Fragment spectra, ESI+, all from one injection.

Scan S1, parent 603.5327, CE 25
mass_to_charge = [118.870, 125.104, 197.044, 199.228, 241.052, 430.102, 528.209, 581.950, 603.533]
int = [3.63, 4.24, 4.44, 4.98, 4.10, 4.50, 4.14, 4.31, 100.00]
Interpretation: Tentative composition C39H71O4+. A better scan would help confirm this. tR 21.8 min.

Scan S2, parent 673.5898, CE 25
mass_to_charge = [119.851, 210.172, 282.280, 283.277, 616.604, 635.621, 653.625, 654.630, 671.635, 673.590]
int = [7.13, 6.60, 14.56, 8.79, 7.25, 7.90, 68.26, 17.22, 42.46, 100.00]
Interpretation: Reads as inorganic or metal-containing ion. Confidence 0.65. tR 22.1 min.

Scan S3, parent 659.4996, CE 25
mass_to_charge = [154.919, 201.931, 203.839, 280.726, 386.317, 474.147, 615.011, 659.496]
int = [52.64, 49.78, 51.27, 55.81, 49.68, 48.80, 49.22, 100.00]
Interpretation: Ion formula C39H72KO5+; adduct and structure open. Another ion of the same compound would help confirm this. Much of the strong signal is not assigned to this ion. tR 21.8 min.

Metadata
Sample origin: Hevea collina
MS platform: Thermo LTQ XL
Study design: Latex lipidomes of six Hevea species and varieties were compared to find lipid differences that may underlie latex properties. H. brasiliensis was compared with related Hevea species, using three biological replicates per sample.
Method: positive mode, reversed phase C18
Material: latex
Sample metadata: species: H. collina; sample source: Latex; chromatography: Reversed phase; CERI L-column3 C18 Metal-Free column (100 x 2mm, 2µm)
Study: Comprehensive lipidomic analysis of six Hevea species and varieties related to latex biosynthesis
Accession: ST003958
